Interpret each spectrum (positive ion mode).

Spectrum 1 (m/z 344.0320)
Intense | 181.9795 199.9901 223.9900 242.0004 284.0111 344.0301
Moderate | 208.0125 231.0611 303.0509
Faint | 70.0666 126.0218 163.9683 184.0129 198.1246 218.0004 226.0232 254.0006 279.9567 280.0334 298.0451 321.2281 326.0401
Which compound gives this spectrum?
Precursor loses C2H4O2 to 284.0111, C6H10O5 to 181.9795. It comes off at 18 s.

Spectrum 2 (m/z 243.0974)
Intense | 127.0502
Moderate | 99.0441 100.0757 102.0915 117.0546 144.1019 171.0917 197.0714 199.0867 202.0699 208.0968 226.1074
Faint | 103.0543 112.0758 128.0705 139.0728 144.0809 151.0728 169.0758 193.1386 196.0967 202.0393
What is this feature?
Tentative composition C10H15N2O5+. A better scan would help confirm this. It comes off at 29 s.
Candidates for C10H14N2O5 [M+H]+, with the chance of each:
Thymidine, Cc1cn(C2CC(O)C(CO)O2)c(=O)[nH]c1=O (27%)
none of these (73%)
Assigned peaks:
144.1019 = C7H14NO2+
128.0705 = C6H10NO2+
127.0502 = C5H7N2O2+
117.0546 = C5H9O3+
112.0758 = C6H10NO+
103.0543 = C8H7+
102.0915 = C5H12NO+
100.0757 = C5H10NO+
99.0441 = C5H7O2+

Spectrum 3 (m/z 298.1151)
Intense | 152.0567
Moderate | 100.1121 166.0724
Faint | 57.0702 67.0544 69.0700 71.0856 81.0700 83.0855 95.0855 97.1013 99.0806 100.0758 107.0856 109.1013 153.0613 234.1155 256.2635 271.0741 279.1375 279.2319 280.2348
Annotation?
Tentative composition C11H16N5O5+. It comes off at 30 s.
Assigned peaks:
166.0724 = C6H8N5O+
152.0567 = C5H6N5O+
109.1013 = C8H13+
100.0758 = C5H10NO+
99.0806 = C6H11O+
95.0855 = C7H11+
81.0700 = C6H9+
71.0856 = C5H11+
69.0700 = C5H9+
67.0544 = C5H7+

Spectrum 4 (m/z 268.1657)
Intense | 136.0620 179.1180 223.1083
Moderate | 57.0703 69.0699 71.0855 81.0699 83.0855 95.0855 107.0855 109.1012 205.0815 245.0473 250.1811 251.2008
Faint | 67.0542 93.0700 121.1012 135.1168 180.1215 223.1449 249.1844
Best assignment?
Tentative composition C13H22N3O3+. It comes off at 113 s.
Assigned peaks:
223.1449 = C12H19N2O2+
223.1083 = C11H15N2O3+
179.1180 = C10H15N2O+
109.1012 = C8H13+
107.0855 = C8H11+
95.0855 = C7H11+
93.0700 = C7H9+
83.0855 = C6H11+
81.0699 = C6H9+
71.0855 = C5H11+
69.0699 = C5H9+
67.0542 = C5H7+
57.0703 = C4H9+

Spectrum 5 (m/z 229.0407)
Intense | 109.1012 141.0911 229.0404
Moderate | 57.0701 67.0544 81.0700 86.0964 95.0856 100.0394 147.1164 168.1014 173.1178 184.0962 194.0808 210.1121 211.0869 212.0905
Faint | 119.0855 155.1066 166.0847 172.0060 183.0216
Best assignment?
Low-mass fragments fit 100.0394 C4H6NO2+. It comes off at 115 s.

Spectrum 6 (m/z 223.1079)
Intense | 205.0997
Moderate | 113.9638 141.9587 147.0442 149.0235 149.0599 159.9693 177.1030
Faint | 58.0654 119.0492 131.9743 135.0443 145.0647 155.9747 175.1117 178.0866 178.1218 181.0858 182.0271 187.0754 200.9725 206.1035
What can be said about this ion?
Tentative composition C11H15N2O3+. This ion alone may not settle the call. It comes off at 135 s.

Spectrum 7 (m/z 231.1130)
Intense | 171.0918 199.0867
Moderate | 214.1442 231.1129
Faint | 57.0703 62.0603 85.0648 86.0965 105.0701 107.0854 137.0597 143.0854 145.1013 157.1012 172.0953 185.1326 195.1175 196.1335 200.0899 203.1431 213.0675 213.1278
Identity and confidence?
Likely formula C13H14N2O2 ([M+H]+, ion C13H15N2O2+). It comes off at 168 s.
Assigned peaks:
231.1129 = precursor
199.0867 = C12H11N2O+
171.0918 = C11H11N2+

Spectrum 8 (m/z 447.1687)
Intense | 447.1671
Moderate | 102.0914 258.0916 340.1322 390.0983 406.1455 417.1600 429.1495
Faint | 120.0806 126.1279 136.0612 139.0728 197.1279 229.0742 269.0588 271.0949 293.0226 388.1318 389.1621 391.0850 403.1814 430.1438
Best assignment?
Low-mass fragments fit 126.1279 C8H16N+, 120.0806 C8H10N+, 102.0914 C5H12NO+. Commonly read as 120.0806 (phenylalanine immonium), though other structures fit. It comes off at 169 s.

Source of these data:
Sample origin: Alternaria
Acquired on: Q Exactive
Material: fungal culture extract
Time: 3 weeks
Method: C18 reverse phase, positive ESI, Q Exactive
Extract: ethyl acetate
Dataset: Chemical and Genetic Fungal Diversity
